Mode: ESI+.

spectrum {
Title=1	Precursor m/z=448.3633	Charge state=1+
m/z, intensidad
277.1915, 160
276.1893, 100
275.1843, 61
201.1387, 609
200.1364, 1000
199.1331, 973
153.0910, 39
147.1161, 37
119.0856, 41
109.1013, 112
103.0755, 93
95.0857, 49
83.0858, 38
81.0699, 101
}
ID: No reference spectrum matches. No formula scored well. Low-mass fragments fit 109.1013 C8H13+, 103.0755 C5H11O2+, 81.0699 C6H9+. RT 11.1 min.

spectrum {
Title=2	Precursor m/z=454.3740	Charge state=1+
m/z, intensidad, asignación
437.3470, 207, C23H49O7+ loss of NH3
283.1748, 213, C12H27O7+
201.1638, 56, C15H21+
199.1334, 64, C11H19O3+
177.1129, 163, C8H17O4+
143.0706, 86, C7H11O3+
133.0860, 595, C6H13O3+
109.1015, 55, C8H13+
97.1012, 69, C7H13+
95.0858, 60, C7H11+
89.0599, 1000, C4H9O2+
88.0475, 326, 
87.0442, 926, C4H7O2+
85.1015, 202, C6H13+
}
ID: Tentatively CCCCCCCCCCCOCCOCCOCCOCCOCCOCCO or a related isomer (C23H48O7, [M+NH4]+). Likely class: Organooxygen compounds. (p = 0.62). RT 11.1 min.
Candidates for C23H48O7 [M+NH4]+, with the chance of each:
- CCCCCCCCCCCOCCOCCOCCOCCOCCOCCO: 0.62
- other: 0.38

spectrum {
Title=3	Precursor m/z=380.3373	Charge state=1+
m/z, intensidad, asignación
380.3347, 49, C20H46NO5+ (precursor)
363.3111, 291, C20H43O5+ loss of NH3
262.1803, 44, 
195.1229, 601, C8H19O5+
177.1126, 75, 
163.0965, 70, C7H15O4+
151.0966, 68, C6H15O4+
133.0860, 417, 
107.0703, 73, C4H11O3+
103.0390, 57, C4H7O3+
95.0857, 46, C7H11+
89.0599, 1000, 
87.0442, 89, C4H7O2+
85.1014, 177, C6H13+
}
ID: [M+NH4]+ of C20H42O5; probably 3,6,9,12-Tetraoxatetracosan-1-ol, CCCCCCCCCCCCOCCOCCOCCOCCO or a near isomer. Likely class: Organooxygen compounds. (p = 0.81). RT 11.1 min.
Candidates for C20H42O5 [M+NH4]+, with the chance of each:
- 3,6,9,12-Tetraoxatetracosan-1-ol, CCCCCCCCCCCCOCCOCCOCCOCCO: 0.81
- 2-[2-[2-[2-(3-methylundecoxy)ethoxy]ethoxy]ethoxy]ethanol, CCCCCCCCC(C)CCOCCOCCOCCOCCO: 0.06
- other: 0.13

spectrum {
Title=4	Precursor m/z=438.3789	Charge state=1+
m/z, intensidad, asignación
421.3521, 11, 
239.1491, 836, C10H23O6+
195.1228, 53, C8H19O5+
177.1123, 99, 
151.0966, 61, C6H15O4+
133.0860, 702, 
117.0546, 35, 
107.0705, 23, 
89.0598, 1000, 
87.0441, 14, 
85.1014, 31, 
}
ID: C23H52NO6+; most likely C23H48O6 as [M+NH4]+. No structure assigned. Likely class: Organooxygen compounds. (p = 0.89). RT 11.1 min.
Candidates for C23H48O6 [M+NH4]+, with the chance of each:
- 2-[2-[2-[2-(2-tridecoxyethoxy)ethoxy]ethoxy]ethoxy]ethanol, CCCCCCCCCCCCCOCCOCCOCCOCCOCCO: 0.20
- CCCCCCCCCCCC(C)OCCOCCOCCOCCOCCO (in silico): 0.11
- other: 0.69

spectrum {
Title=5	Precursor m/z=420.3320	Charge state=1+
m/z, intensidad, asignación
327.2533, 181, C19H35O4+ loss of C3H11NO2
285.2065, 30, 
283.2276, 23, 
277.2007, 33, 
275.1862, 31, 
259.1907, 95, C14H27O4+
199.1330, 1000, C11H19O3+
183.1382, 167, C11H19O2+
157.0861, 65, C8H13O3+
129.1274, 48, C8H17O+
127.1119, 58, C8H15O+
111.1169, 51, C8H15+
109.1013, 77, C8H13+
103.0755, 120, C5H11O2+
}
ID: Tentatively Bis(2-butoxyethyl) decanedioate, CCCCOCCOC(=O)CCCCCCCCC(=O)OCCOCCCC or a related isomer (C22H42O6, [M+NH4]+). (p = 0.56). RT 11.1 min.

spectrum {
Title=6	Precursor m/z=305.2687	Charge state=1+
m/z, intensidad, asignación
287.2372, 43, 
287.2025, 40, 
269.1892, 32, 
151.0966, 403, C6H15O4+
133.0859, 209, 
121.1012, 36, 
119.0856, 36, 
109.1012, 31, 
109.0648, 28, 
107.0855, 43, C8H11+
107.0704, 56, C4H11O3+
89.0599, 1000, 
85.1014, 175, C6H13+
81.0700, 33, 
}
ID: [M+H]+ of C17H36O4; probably 2-[2-(2-undecoxyethoxy)ethoxy]ethanol, CCCCCCCCCCCOCCOCCOCCO or a near isomer. Likely class: Organooxygen compounds. (p = 0.70). RT 11.2 min.
Candidates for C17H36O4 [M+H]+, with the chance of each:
- 2-[2-(2-undecoxyethoxy)ethoxy]ethanol, CCCCCCCCCCCOCCOCCOCCO: 0.70
- 2-[2-[2-(8-methyldecoxy)ethoxy]ethoxy]ethanol, CCC(C)CCCCCCCOCCOCCOCCO: 0.03
- other: 0.27

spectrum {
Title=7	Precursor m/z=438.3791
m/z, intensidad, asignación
421.3112, 15, 
287.2582, 14, 
267.1440, 74, 
243.2322, 33, 
207.1228, 12, 
161.0810, 77, C7H13O4+
133.0860, 71, 
117.0547, 1000, C5H9O3+
103.0755, 59, C5H11O2+
103.0391, 16, 
97.1013, 18, 
89.0598, 171, 
87.0442, 16, 
85.1014, 106, C6H13+
}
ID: Tentative composition C23H52NO6+. (p = 0.58). RT 11.0 min.

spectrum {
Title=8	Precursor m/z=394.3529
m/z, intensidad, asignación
349.2950, 30, 
243.2322, 33, 
223.1176, 131, 
195.1229, 96, C8H19O5+
163.0965, 53, C7H15O4+
163.0757, 38, 
161.0808, 23, 
133.0860, 66, 
117.0547, 1000, C5H9O3+
103.0755, 31, 
101.0598, 29, 
89.0599, 223, 
87.0443, 52, C4H7O2+
85.1014, 97, C6H13+
}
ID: C21H48NO5+; most likely C21H44O5 as [M+NH4]+. No structure assigned. Likely class: Organooxygen compounds. This scan alone may not settle the call. (p = 0.90). RT 11.0 min.
Candidates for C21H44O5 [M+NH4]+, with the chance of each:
- 2-[2-[2-(2-tridecoxyethoxy)ethoxy]ethoxy]ethanol, CCCCCCCCCCCCCOCCOCCOCCOCCO: 0.12
- 2-[2-[2-(2-tridecan-7-yloxyethoxy)ethoxy]ethoxy]ethanol, CCCCCCC(CCCCCC)OCCOCCOCCOCCO: 0.06
- CCCCCCCCCCCC(C)OCCOCCOCCOCCO (in silico): 0.04
- other: 0.78

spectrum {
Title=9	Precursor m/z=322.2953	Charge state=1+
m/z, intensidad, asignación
305.2691, 206, C17H37O4+ loss of NH3
290.2192, 25, 
243.2316, 19, 
155.1798, 10, 
151.0967, 893, C6H15O4+
133.0861, 263, 
107.0705, 66, C4H11O3+
99.1168, 18, 
97.1013, 15, 
89.0599, 1000, 
87.0444, 10, 
85.1014, 184, C6H13+
83.0857, 11, 
}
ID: Tentatively 2-[2-(2-undecoxyethoxy)ethoxy]ethanol, CCCCCCCCCCCOCCOCCOCCO or a related isomer (C17H36O4, [M+NH4]+). Likely class: Organooxygen compounds. (p = 0.69). RT 11.0 min.
Candidates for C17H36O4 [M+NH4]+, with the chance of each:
- 2-[2-(2-undecoxyethoxy)ethoxy]ethanol, CCCCCCCCCCCOCCOCCOCCO: 0.69
- 2-[2-[2-(9-methyldecoxy)ethoxy]ethoxy]ethanol, CC(C)CCCCCCCCOCCOCCOCCO: 0.07
- other: 0.24

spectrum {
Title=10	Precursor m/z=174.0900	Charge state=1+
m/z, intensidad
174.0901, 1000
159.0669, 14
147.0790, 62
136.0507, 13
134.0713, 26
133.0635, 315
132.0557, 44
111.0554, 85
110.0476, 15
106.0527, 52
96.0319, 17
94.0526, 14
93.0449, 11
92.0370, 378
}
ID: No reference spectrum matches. No formula scored well. Precursor loses HCN to 147.0790. Low-mass fragments fit 134.0713 C7H8N3+, 132.0557 C7H6N3+. RT 11.1 min.

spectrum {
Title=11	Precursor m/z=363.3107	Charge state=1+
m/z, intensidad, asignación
345.2801, 117, 
322.2290, 133, 
261.1860, 113, 
251.0473, 773, 
195.1220, 414, C8H19O5+
177.1125, 131, 
159.1167, 143, C12H15+
151.0964, 104, C6H15O4+
133.0861, 442, 
107.0857, 111, C8H11+
95.0493, 113, C6H7O+
89.0599, 1000, 
85.1012, 197, C6H13+
81.0701, 135, C6H9+
}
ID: Tentatively 3,6,9,12-Tetraoxatetracosan-1-ol, CCCCCCCCCCCCOCCOCCOCCOCCO or a related isomer (C20H42O5, [M+H]+). Likely class: Organooxygen compounds. (p = 0.65). RT 11.0 min.
Candidates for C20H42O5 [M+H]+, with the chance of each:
- 3,6,9,12-Tetraoxatetracosan-1-ol, CCCCCCCCCCCCOCCOCCOCCOCCO: 0.65
- 2-[2-[2-[2-(3-methylundecoxy)ethoxy]ethoxy]ethoxy]ethanol, CCCCCCCCC(C)CCOCCOCCOCCOCCO: 0.04
- other: 0.31

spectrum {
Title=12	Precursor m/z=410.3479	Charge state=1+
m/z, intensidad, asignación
393.3214, 292, C21H45O6+ loss of NH3
287.2581, 22, 
243.2323, 51, 
239.1491, 303, C10H23O6+
195.1230, 37, 
177.1124, 111, 
151.0968, 50, C6H15O4+
133.0861, 609, 
107.0705, 21, 
99.1169, 28, 
97.1013, 36, 
89.0599, 1000, 
87.0444, 43, C4H7O2+
85.1014, 167, C6H13+
}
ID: Tentatively 2-[2-[2-[2-(2-undecoxyethoxy)ethoxy]ethoxy]ethoxy]ethanol, CCCCCCCCCCCOCCOCCOCCOCCOCCO or a related isomer (C21H44O6, [M+NH4]+). Likely class: Organooxygen compounds. (p = 0.66). RT 11.0 min.
Candidates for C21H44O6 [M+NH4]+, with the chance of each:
- 2-[2-[2-[2-(2-undecoxyethoxy)ethoxy]ethoxy]ethoxy]ethanol, CCCCCCCCCCCOCCOCCOCCOCCOCCO: 0.66
- CC(C)CCCCCCCCOCCOCCOCCOCCOCCO: 0.05
- other: 0.29

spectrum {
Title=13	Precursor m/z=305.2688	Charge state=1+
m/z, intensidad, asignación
287.2356, 25, 
287.2027, 32, 
263.1782, 17, 
163.1488, 23, 
151.0967, 363, C6H15O4+
145.1013, 25, 
133.0863, 165, 
121.1011, 18, 
107.0856, 34, 
107.0703, 53, C4H11O3+
95.0856, 33, 
89.0599, 1000, 
85.1014, 169, C6H13+
81.0701, 41, C6H9+
}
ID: [M+H]+ of C17H36O4; probably 2-[2-(2-undecoxyethoxy)ethoxy]ethanol, CCCCCCCCCCCOCCOCCOCCO or a near isomer. Likely class: Organooxygen compounds. (p = 0.70). RT 11.1 min.
Candidates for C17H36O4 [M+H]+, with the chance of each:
- 2-[2-(2-undecoxyethoxy)ethoxy]ethanol, CCCCCCCCCCCOCCOCCOCCO: 0.70
- 2-[2-[2-(8-methyldecoxy)ethoxy]ethoxy]ethanol, CCC(C)CCCCCCCOCCOCCOCCO: 0.03
- other: 0.27

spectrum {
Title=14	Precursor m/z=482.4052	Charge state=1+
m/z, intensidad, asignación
283.1753, 587, C12H27O7+
239.1490, 46, C10H23O6+
199.1327, 11, 
195.1228, 43, C8H19O5+
177.1123, 172, 
151.0967, 17, 
133.0860, 653, 
117.0544, 12, 
107.0703, 17, 
89.0598, 1000, 
87.0444, 18, 
85.1014, 14, 
}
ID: C25H56NO7+; most likely C25H52O7 as [M+NH4]+. No structure assigned. Likely class: Organooxygen compounds. (p = 0.89). RT 11.1 min.
Candidates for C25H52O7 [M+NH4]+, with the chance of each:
- CCCCCCCCCCCCCOCCOCCOCCOCCOCCOCCO: 0.27
- CCCCCCCCCCCC(C)OCCOCCOCCOCCOCCOCCO (in silico): 0.08
- other: 0.65

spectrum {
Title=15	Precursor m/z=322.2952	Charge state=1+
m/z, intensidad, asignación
305.2692, 266, C17H37O4+ loss of NH3
290.1542, 13, 
243.2319, 18, 
151.0967, 929, C6H15O4+
133.0860, 317, 
107.0703, 45, C4H11O3+
99.1168, 13, 
97.1013, 20, 
89.0598, 1000, 
85.1014, 181, C6H13+
}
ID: Tentatively 2-[2-(2-undecoxyethoxy)ethoxy]ethanol, CCCCCCCCCCCOCCOCCOCCO or a related isomer (C17H36O4, [M+NH4]+). Likely class: Organooxygen compounds. (p = 0.69). RT 11.1 min.
Candidates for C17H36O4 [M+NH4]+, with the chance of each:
- 2-[2-(2-undecoxyethoxy)ethoxy]ethanol, CCCCCCCCCCCOCCOCCOCCO: 0.69
- 2-[2-[2-(9-methyldecoxy)ethoxy]ethoxy]ethanol, CC(C)CCCCCCCCOCCOCCOCCO: 0.07
- other: 0.24

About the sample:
Source given for the study: environmental samples
Mass spectrometer: Q Exactive
Material: reef water dissolved organic matter
Setting: coral reef
Data set: Moorea2021 Diel PearlJam Recharge
